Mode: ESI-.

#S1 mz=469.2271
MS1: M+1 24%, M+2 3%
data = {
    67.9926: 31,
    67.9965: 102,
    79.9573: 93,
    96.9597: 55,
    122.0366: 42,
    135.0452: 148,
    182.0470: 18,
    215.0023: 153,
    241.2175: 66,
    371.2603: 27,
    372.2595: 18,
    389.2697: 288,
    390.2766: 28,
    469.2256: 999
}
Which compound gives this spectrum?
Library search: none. Candidate ion formulas, none certain: C24H37O7S-, score 0.86. The first would be C24H38O7S as [M-H]-. Under C24H37O7S-: assigned ions: 389.2697 C24H37O4-, 371.2603 C24H35O3-, 241.2175 C15H29O2-, 215.0023 C8H7O5S-, 135.0452 C8H7O2-, 96.9597 HO4S-. Neutral losses: SO3 to 389.2697. It comes off at 13.7 min. Energy setting: 30.

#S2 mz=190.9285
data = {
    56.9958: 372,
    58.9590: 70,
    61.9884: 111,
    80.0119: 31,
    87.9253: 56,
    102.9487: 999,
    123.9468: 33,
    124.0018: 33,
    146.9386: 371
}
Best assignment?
Likely inorganic or metal-containing ion. The spectrum may be mixed. It comes off at 14.0 min. Energy setting: 30.

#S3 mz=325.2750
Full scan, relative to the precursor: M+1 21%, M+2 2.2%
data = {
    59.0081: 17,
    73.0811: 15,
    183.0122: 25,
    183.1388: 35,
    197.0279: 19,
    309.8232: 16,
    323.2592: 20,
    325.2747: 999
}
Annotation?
Composition C20H37O3-; not identified further. It comes off at 14.2 min. Energy setting: 30.

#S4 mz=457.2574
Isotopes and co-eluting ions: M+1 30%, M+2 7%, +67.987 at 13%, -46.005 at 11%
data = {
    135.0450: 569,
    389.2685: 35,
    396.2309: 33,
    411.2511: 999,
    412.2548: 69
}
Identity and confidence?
Best ion formula, uncertain: C25H38NaO6-. Another ion of the same compound would help confirm this. It comes off at 14.0 min. Energy setting: 30.
Peaks: 135.0450 = C8H7O2-; 411.2511 = C24H36NaO4- loss of CH2O2

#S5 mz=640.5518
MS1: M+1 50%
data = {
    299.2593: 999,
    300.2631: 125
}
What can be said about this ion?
A weak lead: Cer 36:1;O3, C36H71NO4, [M+CH3COO]-. It comes off at 14.0 min. Energy setting: 30.
Peaks: 299.2593 = C18H35O3-

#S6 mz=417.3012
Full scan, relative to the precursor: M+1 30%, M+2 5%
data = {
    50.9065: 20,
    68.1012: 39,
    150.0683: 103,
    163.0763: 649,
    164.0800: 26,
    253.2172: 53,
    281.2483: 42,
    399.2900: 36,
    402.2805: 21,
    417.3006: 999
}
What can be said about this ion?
Tentatively 11'-Carboxy-alpha-chromanol, Cc1c(C)c2c(c(C)c1O)CCC(C)(CCCC(C)CCCC(C)CCC(=O)O)O2 or a related isomer (C26H42O4, [M-H]-). It comes off at 14.6 min. Energy setting: 30.
Chance of each structure for C26H42O4 [M-H]-: 11'-Carboxy-alpha-chromanol, Cc1c(C)c2c(c(C)c1O)CCC(C)(CCCC(C)CCCC(C)CCC(=O)O)O2 0.50; something else 0.50
Peaks: 150.0683 = C9H10O2-•; 163.0763 = C10H11O2-; 253.2172 = C16H29O2-; 281.2483 = C18H33O2-; 399.2900 = C26H39O3- loss of H2O; 417.3006 = precursor

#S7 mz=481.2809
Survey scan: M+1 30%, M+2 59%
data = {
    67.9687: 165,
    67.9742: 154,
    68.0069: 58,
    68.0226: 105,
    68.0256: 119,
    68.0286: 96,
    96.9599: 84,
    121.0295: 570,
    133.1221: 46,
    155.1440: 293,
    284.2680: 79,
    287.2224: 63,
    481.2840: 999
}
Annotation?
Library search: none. No confident formula. It comes off at 14.0 min. Energy setting: 30.

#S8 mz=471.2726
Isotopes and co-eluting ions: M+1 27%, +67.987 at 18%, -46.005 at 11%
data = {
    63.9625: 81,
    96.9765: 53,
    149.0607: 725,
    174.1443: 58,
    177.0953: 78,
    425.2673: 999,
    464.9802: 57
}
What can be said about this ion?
Best ion formula, uncertain: C26H40NaO6-. Another ion of the same compound would help confirm this. It comes off at 14.3 min. Energy setting: 30.
Peaks: 149.0607 = C9H9O2-; 425.2673 = C25H38NaO4- loss of CH2O2

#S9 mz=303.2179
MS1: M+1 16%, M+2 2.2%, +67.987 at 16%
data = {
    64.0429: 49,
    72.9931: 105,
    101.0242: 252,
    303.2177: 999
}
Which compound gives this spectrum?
Best ion formula, uncertain: C16H31O5-. It comes off at 13.5 min. Energy setting: 30.
Peaks: 72.9931 = C2HO3-; 101.0242 = C4H5O3-; 303.2177 = precursor

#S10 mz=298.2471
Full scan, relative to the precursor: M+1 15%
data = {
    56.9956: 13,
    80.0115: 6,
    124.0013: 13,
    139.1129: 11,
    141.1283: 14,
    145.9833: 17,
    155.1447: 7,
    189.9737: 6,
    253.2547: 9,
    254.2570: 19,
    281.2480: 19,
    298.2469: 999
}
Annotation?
Composition C18H33O3-; not identified further. What was isolated is the M+1 isotope of that ion. It comes off at 14.1 min. Energy setting: 30.

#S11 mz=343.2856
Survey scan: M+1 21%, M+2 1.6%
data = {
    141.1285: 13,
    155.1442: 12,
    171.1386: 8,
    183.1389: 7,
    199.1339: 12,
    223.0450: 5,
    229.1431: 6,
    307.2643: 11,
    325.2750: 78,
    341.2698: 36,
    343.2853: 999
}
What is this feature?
Likely formula C20H40O4 ([M-H]-, ion C20H39O4-). Likely class: Fatty Acyls. It comes off at 13.6 min. Energy setting: 30.
Chance of each structure for C20H40O4 [M-H]-: 11,12-dihydroxy arachidic acid, CCCCCCCCC(O)C(O)CCCCCCCCCC(=O)O 0.30; 11,14-dihydroxyicosanoic acid, CCCCCCC(O)CCC(O)CCCCCCCCCC(=O)O 0.05; something else 0.65
Peaks: 141.1285 = C9H17O-; 155.1442 = C10H19O-; 171.1386 = C10H19O2-; 183.1389 = C11H19O2-; 199.1339 = C11H19O3-; 307.2643 = C20H35O2- loss of 2 H2O; 325.2750 = C20H37O3- loss of H2O; 343.2853 = precursor

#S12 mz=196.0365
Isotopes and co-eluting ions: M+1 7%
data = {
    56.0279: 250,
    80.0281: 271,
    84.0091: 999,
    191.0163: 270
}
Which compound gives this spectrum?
Likely formula C7H7N3O4 ([M-H]-, ion C7H6N3O4-). It comes off at 14.5 min. Energy setting: 30.
Chance of each structure for C7H7N3O4 [M-H]-: nihydrazone, CC(=O)NN=Cc1ccc([N+](=O)[O-])o1 0.34; O=C(O)c1cc2c([nH]1)=C(O)NN(O)C=2 0.05; 4-amino-2,6-dinitrotoluene, Cc1c([N+](=O)[O-])cc(N)cc1[N+](=O)[O-] 0.04; something else 0.57
Peaks: 84.0091 = C3H2NO2-

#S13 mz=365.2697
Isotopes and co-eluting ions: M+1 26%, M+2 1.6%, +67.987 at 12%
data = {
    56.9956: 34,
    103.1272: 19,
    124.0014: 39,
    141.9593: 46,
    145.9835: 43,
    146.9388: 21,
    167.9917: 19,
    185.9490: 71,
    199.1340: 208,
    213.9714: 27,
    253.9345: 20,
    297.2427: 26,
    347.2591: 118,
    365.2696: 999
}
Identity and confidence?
Likely formula C22H38O4 ([M-H]-, ion C22H37O4-). It comes off at 13.9 min. Energy setting: 30.
Chance of each structure for C22H38O4 [M-H]-: CCCCCc1oc(C(O)CCCCCCCCCC(=O)O)c(C)c1C (in silico) 0.11; CCCCCCC(O)C=CC1CCC(=O)C1CCCCCCCC(=O)O 0.06; CCCCCC=CCC1(C)C(O)CC(=O)C1(C)CCCCCCC(=O)O 0.03; something else 0.80
Peaks: 199.1340 = C11H19O3-; 297.2427 = C18H33O3- loss of C4H4O; 347.2591 = C22H35O3- loss of H2O; 365.2696 = precursor

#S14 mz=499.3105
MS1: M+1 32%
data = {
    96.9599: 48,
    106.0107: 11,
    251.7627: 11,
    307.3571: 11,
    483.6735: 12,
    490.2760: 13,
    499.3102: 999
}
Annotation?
Best ion formula, uncertain: C27H47O6S-. Another ion of the same compound would help confirm this. It comes off at 13.6 min. Energy setting: 30.

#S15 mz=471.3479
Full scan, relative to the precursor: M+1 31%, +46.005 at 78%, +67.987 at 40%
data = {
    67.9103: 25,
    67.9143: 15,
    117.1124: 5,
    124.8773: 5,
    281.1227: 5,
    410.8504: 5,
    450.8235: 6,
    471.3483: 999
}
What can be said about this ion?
Best ion formula, uncertain: C30H47O4-. It comes off at 13.4 min. Energy setting: 30.

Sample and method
Acquired on: Thermo Scientific Q Exactive Plus
MassIVE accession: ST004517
